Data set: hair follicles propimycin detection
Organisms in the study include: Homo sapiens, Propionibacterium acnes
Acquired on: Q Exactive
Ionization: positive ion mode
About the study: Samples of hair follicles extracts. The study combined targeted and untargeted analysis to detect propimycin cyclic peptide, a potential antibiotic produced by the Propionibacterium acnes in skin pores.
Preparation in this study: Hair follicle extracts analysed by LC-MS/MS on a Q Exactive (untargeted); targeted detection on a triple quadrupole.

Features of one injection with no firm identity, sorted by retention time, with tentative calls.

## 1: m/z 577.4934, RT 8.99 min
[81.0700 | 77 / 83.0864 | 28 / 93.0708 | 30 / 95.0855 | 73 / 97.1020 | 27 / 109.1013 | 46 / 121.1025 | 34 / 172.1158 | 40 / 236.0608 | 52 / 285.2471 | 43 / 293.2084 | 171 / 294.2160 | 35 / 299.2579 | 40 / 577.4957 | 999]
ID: Low-mass fragments fit 109.1013 C8H13+, 97.1020 C7H13+, 95.0855 C7H11+, 93.0708 C7H9+, 83.0864 C6H11+, 81.0700 C6H9+. No formula scored well. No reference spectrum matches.

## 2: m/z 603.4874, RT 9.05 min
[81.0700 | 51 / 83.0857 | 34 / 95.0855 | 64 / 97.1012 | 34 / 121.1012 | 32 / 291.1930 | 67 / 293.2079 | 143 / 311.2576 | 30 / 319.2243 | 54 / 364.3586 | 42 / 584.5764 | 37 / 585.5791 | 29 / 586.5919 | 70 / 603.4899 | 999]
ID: Low-mass fragments fit 121.1012 C9H13+, 97.1012 C7H13+, 95.0855 C7H11+, 83.0857 C6H11+, 81.0700 C6H9+. No formula scored well. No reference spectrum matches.

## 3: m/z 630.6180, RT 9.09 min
[79.0544 | 146 <C6H7+> / 81.0700 | 185 <C6H9+> / 83.0856 | 145 <C6H11+> / 93.0698 | 145 <C7H9+> / 95.0855 | 193 <C7H11+> / 97.1011 | 122 <C7H13+> / 121.1012 | 147 <C9H13+> / 264.2682 | 260 <C18H34N+> / 283.2625 | 161 <C18H35O2+> / 390.3729 | 309 <C26H48NO+> / 391.3763 | 122 / 403.2456 | 190 / 612.6077 | 999 <C42H78NO+ (loss of H2O)> / 613.6108 | 542]
ID: Tentative composition C42H80NO2+.

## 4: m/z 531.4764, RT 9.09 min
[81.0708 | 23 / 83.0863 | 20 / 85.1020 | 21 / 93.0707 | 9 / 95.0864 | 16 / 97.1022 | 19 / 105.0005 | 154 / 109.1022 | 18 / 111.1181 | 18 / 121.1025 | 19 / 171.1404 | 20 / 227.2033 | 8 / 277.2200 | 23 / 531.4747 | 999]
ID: Low-mass fragments fit 109.1022 C8H13+, 97.1022 C7H13+, 95.0864 C7H11+, 93.0707 C7H9+, 85.1020 C6H13+, 83.0863 C6H11+, 81.0708 C6H9+. No formula scored well. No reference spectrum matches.

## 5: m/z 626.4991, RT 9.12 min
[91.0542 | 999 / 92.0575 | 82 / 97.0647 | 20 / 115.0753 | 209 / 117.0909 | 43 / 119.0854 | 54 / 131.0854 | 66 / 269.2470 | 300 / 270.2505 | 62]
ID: Low-mass fragments fit 131.0854 C10H11+, 119.0854 C9H11+, 91.0542 C7H7+. Commonly read as 91.0542 (benzyl or tropylium), though other structures fit. No formula scored well. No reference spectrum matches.

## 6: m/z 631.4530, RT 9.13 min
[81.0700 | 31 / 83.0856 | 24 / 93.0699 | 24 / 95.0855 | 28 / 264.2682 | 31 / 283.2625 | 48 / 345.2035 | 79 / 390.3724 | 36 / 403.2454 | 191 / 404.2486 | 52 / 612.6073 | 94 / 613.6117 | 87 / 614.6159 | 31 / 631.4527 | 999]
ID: Low-mass fragments fit 95.0855 C7H11+, 93.0699 C7H9+, 83.0856 C6H11+, 81.0700 C6H9+. No formula scored well. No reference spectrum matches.

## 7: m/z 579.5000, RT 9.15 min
[81.0701 | 37 <C6H9+> / 83.0865 | 22 <C6H11+> / 85.1022 | 15 <C6H13+> / 95.0856 | 48 <C7H11+> / 97.1024 | 19 / 107.0866 | 15 <C8H11+> / 109.1012 | 29 <C8H13+> / 121.1016 | 29 <C9H13+> / 135.1182 | 14 / 280.2684 | 18 / 313.2771 | 15 / 327.2954 | 38 / 562.5530 | 27 / 579.4973 | 999 <C36H67O5+ precursor>]
ID: Tentative composition C36H67O5+.

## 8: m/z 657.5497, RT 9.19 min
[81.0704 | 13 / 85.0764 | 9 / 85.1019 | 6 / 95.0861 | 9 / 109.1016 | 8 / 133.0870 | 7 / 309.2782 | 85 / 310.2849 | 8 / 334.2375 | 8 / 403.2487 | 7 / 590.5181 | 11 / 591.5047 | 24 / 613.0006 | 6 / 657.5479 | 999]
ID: Low-mass fragments fit 109.1016 C8H13+, 95.0861 C7H11+, 85.1019 C6H13+, 85.0764 C4H9N2+, 81.0704 C6H9+. No formula scored well. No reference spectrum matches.
